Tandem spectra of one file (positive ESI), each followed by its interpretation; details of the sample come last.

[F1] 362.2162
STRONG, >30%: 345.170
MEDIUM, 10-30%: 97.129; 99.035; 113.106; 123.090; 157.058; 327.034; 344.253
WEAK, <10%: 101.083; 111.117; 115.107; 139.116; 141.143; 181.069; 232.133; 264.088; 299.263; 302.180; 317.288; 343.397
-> Ion formula C17H32NO7+; adduct and structure open. This scan alone may not settle the call. Some main peaks are unassigned, so the spectrum may be mixed. Elutes at 130 s.

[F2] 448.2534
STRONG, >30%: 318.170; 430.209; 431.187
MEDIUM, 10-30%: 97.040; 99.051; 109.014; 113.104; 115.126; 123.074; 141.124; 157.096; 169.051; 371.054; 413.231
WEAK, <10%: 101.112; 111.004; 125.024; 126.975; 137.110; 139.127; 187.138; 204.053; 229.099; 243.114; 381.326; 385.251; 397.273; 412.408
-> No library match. No confident formula. Low-mass fragments fit 169.051 C9H5N4+, 97.040 C4H5N2O+. Elutes at 125 s.

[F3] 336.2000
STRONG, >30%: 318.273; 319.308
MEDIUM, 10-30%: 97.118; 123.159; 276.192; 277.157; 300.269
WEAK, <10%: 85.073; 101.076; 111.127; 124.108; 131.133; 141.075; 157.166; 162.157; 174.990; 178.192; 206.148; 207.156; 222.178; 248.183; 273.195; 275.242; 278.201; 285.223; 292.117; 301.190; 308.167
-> Best ion formula, uncertain: C15H30NO7+. This ion alone may not settle the call. Elutes at 183 s.

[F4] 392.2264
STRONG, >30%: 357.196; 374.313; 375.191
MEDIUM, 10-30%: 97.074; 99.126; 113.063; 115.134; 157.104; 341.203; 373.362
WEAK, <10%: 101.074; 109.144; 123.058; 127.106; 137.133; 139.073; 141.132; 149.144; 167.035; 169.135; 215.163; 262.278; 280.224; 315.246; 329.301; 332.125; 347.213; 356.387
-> Best ion formula, uncertain: C18H34NO8+. This scan alone may not settle the call. Elutes at 134 s.

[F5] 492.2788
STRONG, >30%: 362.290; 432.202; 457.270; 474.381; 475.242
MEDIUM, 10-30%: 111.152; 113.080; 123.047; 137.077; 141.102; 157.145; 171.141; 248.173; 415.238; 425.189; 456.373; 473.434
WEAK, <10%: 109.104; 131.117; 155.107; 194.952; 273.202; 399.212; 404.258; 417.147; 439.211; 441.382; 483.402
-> Ion formula C23H42NO10+; adduct and structure open. This scan alone may not settle the call. Elutes at 184 s.

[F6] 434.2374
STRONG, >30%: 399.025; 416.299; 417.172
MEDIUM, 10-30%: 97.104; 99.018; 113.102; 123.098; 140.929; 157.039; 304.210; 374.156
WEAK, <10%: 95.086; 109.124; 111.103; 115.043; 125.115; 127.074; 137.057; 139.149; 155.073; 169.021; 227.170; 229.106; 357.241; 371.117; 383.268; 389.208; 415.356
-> Best ion formula, uncertain: C20H36NO9+. This scan alone may not settle the call. Some main peaks are unassigned, so the spectrum may be mixed. Elutes at 127 s.

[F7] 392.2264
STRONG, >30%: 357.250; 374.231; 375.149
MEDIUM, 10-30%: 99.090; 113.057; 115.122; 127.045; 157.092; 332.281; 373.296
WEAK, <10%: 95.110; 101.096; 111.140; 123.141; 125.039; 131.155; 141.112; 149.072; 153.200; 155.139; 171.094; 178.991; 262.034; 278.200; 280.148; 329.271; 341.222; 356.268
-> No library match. No confident formula. Low-mass fragments fit 115.122 C6H15N2+, 101.096 C6H13O+. Elutes at 113 s.

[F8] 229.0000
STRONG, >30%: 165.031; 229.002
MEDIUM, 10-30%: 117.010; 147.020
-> Probably not a sample metabolite as such: calcium adduct ion, CaC5H7N3O5+. (p = 0.56). Elutes at 150 s.

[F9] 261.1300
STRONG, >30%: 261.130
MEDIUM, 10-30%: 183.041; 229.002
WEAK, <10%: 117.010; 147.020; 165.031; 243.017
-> Ion formula C10H22NaO6+; adduct and structure open. This ion alone may not settle the call. Elutes at 163 s.

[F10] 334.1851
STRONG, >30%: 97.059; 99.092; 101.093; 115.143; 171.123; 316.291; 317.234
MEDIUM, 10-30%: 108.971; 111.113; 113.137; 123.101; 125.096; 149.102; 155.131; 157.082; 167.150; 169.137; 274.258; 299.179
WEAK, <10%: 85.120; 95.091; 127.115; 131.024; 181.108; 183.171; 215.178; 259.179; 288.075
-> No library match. No confident formula. Low-mass fragments fit 171.123 C7H15N4O+, 125.096 C8H13O+. Elutes at 178 s.

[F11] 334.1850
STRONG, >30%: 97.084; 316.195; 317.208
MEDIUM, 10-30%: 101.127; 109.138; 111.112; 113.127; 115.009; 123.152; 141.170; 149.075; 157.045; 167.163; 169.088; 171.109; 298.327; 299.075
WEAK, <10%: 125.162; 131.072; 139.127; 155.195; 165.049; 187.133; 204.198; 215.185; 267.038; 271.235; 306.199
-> Best ion formula, uncertain: C15H28NO7+. This scan alone may not settle the call. Some main peaks are unassigned, so the spectrum may be mixed. Elutes at 118 s.

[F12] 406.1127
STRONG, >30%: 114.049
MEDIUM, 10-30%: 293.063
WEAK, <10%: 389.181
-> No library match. Ranked ion formulas (unconfirmed): C20H24NO4S2+ 0.79. If right, neutral C20H23NO4S2, [M+H]+. Elutes at 149 s.

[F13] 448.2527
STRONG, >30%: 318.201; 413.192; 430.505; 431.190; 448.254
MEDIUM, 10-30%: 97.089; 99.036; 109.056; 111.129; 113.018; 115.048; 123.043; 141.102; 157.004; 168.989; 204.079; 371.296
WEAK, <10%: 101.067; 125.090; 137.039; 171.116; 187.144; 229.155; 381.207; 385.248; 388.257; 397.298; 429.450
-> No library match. No confident formula. Low-mass fragments fit 171.116 C13H15+, 141.102 C7H13N2O+. Elutes at 200 s.

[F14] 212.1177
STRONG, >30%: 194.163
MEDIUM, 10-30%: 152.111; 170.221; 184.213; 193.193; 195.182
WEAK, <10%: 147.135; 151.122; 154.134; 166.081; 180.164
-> Best ion formula, uncertain: C13H14N3+. This scan alone may not settle the call. Elutes at 179 s.

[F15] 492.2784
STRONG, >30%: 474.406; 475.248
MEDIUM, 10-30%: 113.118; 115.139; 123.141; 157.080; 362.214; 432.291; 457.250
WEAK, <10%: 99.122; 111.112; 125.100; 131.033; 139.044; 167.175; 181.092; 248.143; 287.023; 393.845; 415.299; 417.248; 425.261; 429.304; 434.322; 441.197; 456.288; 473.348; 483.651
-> Ion formula C23H42NO10+; adduct and structure open. This scan alone may not settle the call. Elutes at 133 s.

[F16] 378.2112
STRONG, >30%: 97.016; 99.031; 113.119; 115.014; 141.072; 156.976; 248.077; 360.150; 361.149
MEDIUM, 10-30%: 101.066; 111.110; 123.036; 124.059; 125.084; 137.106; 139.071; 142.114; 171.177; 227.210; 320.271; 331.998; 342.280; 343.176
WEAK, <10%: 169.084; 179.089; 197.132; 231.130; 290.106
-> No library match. No confident formula. Precursor loses H2O + NH3 to 343.176. Low-mass fragments fit 137.106 C8H13N2+. Elutes at 178 s.

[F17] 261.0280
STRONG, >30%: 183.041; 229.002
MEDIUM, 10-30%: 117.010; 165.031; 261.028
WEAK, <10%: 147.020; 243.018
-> Reads as metal adduct ion. (p = 0.72). Elutes at 142 s.

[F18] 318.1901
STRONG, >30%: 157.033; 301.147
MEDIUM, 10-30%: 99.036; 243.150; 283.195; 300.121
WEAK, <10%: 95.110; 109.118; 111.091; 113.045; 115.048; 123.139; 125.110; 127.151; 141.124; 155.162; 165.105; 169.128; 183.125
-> Ion formula C15H28NO6+; adduct and structure open. This scan alone may not settle the call. Some main peaks are unassigned, so the spectrum may be mixed. Elutes at 119 s.

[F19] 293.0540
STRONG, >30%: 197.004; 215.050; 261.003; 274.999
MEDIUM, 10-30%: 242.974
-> Reads as inorganic or metal-containing ion. This scan alone may not settle the call. (p = 0.78). Elutes at 152 s.

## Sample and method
Sample origin: Homo sapiens
Acquired on: LTQ Velos ETD
Study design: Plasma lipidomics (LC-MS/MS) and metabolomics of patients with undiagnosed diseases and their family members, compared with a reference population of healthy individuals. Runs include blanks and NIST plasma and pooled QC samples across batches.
Method: LC-MS/MS lipidomics, positive mode
Material: blood plasma
Data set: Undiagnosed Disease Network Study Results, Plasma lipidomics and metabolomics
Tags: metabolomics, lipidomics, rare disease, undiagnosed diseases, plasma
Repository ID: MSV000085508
